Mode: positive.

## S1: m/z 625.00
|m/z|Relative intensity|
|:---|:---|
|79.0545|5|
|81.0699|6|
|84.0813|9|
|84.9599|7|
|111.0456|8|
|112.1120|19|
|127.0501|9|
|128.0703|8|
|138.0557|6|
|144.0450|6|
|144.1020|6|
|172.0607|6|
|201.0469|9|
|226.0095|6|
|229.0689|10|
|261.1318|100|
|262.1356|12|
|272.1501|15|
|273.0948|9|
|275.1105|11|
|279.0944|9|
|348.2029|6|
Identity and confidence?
Reads as inorganic or metal-containing ion. This scan alone may not settle the call. (p = 0.78). RT = 165 s

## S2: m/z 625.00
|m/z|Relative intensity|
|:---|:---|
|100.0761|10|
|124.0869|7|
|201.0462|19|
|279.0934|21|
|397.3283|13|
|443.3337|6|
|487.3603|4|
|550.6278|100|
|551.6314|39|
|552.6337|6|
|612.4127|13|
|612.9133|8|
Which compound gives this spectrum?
Reads as siloxane background ion. This scan alone may not settle the call. (p = 0.93). RT = 750 s

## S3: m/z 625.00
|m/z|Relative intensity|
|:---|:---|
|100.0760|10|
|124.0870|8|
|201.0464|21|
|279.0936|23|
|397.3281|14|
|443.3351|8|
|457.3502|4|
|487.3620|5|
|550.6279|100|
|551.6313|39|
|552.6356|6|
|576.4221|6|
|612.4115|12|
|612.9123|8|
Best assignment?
Reads as siloxane background ion. This scan alone may not settle the call. (p = 0.93). RT = 750 s

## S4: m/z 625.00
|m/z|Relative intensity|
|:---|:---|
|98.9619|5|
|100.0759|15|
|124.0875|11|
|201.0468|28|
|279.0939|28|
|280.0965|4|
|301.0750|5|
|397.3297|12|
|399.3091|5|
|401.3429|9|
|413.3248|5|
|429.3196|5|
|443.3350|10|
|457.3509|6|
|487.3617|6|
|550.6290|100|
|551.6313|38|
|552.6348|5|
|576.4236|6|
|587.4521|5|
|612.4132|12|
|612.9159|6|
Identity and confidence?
Reads as siloxane background ion. This scan alone may not settle the call. (p = 0.93). RT = 751 s

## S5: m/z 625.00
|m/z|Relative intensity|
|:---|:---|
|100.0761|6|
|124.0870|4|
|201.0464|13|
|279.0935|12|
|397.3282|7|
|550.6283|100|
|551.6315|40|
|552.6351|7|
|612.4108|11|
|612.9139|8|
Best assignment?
Reads as siloxane background ion. This scan alone may not settle the call. (p = 0.93). RT = 749 s

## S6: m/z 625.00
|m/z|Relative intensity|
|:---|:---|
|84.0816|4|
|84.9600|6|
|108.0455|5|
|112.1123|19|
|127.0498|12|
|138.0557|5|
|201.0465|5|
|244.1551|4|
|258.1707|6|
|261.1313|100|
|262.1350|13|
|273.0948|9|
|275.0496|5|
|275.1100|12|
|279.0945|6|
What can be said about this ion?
Reads as inorganic or metal-containing ion. This scan alone may not settle the call. (p = 0.78). RT = 167 s

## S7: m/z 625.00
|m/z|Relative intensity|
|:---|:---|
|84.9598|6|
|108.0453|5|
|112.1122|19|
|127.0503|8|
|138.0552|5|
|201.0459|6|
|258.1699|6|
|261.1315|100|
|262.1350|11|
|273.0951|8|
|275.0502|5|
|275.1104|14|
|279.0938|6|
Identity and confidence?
Reads as inorganic or metal-containing ion. This scan alone may not settle the call. (p = 0.78). RT = 167 s

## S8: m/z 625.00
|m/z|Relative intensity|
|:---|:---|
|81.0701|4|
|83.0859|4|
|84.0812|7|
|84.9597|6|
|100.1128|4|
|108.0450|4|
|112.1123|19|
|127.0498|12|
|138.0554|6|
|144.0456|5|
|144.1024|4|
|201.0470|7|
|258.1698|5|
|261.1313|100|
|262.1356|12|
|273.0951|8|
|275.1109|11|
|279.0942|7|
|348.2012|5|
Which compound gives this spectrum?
Reads as inorganic or metal-containing ion. This scan alone may not settle the call. (p = 0.78). RT = 166 s

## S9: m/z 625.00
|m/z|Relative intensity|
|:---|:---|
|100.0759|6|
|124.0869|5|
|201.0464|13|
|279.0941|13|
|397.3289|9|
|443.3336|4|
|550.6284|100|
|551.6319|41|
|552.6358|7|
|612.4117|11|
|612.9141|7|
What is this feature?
Reads as siloxane background ion. This scan alone may not settle the call. (p = 0.93). RT = 749 s

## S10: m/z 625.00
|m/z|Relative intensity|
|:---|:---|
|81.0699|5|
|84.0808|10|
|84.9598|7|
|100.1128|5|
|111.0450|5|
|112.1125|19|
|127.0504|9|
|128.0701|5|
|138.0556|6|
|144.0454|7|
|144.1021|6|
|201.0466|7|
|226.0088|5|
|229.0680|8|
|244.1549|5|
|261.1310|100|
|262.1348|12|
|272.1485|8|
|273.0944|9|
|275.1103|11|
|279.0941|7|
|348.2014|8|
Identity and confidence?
Reads as inorganic or metal-containing ion. This scan alone may not settle the call. (p = 0.78). RT = 166 s

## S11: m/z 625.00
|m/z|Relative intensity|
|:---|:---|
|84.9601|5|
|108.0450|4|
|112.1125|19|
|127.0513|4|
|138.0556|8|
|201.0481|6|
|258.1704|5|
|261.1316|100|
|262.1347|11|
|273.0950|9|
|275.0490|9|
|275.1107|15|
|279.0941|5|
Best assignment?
Reads as inorganic or metal-containing ion. This scan alone may not settle the call. (p = 0.78). RT = 167 s

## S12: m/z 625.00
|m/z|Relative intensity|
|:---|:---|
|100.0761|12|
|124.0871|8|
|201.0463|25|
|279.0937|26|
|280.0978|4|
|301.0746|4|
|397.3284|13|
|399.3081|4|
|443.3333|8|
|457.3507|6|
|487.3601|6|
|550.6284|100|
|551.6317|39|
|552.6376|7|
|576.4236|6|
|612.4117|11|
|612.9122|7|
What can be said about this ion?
Reads as siloxane background ion. This scan alone may not settle the call. (p = 0.93). RT = 751 s

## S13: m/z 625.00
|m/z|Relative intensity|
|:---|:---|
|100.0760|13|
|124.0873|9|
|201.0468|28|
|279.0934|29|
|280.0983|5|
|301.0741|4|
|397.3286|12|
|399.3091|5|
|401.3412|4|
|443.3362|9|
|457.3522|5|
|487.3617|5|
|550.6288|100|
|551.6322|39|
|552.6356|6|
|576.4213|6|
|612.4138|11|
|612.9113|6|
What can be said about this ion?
Reads as siloxane background ion. This scan alone may not settle the call. (p = 0.93). RT = 751 s

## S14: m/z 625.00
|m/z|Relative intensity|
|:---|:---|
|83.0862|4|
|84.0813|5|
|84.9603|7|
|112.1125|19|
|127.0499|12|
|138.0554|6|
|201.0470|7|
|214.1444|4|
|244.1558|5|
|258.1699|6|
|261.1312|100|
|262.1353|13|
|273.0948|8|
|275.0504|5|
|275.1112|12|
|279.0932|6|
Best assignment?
Reads as inorganic or metal-containing ion. This scan alone may not settle the call. (p = 0.78). RT = 166 s

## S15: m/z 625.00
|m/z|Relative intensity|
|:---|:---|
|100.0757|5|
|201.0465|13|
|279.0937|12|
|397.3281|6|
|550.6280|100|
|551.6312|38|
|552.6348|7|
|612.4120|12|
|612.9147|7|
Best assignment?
Reads as siloxane background ion. This scan alone may not settle the call. (p = 0.93). RT = 749 s

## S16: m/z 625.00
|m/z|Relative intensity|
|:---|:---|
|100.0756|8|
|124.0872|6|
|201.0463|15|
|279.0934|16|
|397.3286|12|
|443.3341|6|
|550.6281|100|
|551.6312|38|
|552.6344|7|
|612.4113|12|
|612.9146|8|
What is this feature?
Reads as siloxane background ion. This scan alone may not settle the call. (p = 0.93). RT = 750 s

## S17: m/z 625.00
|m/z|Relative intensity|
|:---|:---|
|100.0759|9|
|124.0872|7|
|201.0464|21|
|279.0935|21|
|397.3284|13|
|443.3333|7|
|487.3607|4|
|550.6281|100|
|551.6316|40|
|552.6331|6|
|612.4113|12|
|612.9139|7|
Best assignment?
Reads as siloxane background ion. This scan alone may not settle the call. (p = 0.93). RT = 750 s

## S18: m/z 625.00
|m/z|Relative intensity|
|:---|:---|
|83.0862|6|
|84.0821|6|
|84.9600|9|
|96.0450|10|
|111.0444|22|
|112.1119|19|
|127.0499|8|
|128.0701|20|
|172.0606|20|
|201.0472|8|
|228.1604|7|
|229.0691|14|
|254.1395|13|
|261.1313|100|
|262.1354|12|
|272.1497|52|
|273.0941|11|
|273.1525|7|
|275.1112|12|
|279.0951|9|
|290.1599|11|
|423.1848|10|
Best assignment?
Reads as inorganic or metal-containing ion. This scan alone may not settle the call. (p = 0.78). RT = 165 s

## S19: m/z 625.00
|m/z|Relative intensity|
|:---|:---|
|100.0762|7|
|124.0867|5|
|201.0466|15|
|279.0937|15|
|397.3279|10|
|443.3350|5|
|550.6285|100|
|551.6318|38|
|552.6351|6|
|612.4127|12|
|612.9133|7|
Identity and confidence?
Reads as siloxane background ion. This scan alone may not settle the call. (p = 0.93). RT = 749 s

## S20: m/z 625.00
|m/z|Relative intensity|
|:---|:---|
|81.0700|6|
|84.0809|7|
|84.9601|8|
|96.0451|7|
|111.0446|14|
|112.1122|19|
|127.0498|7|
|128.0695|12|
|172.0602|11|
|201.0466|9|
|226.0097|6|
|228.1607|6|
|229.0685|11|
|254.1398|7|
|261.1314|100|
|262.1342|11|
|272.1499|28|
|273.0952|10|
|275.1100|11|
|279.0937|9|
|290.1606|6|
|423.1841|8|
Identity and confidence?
Reads as inorganic or metal-containing ion. This scan alone may not settle the call. (p = 0.78). RT = 165 s

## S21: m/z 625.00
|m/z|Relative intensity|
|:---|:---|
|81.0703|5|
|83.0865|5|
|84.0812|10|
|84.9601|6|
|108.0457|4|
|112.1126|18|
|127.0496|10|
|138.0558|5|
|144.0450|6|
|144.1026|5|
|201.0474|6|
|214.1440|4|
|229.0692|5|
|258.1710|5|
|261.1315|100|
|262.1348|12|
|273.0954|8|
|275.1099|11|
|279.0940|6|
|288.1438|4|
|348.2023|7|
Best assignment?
Reads as inorganic or metal-containing ion. This scan alone may not settle the call. (p = 0.78). RT = 166 s

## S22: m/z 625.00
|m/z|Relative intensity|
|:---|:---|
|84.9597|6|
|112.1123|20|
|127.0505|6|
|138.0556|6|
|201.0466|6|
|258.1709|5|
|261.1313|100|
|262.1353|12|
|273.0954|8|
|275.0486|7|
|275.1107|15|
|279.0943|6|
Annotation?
Reads as inorganic or metal-containing ion. This scan alone may not settle the call. (p = 0.78). RT = 167 s

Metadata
Source given for the study: cover crops
Setting: hydroponic
Method: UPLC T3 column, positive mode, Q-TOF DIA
Material: root exudate
Project: CoverCrop RootExudates LCMS/MS DIA
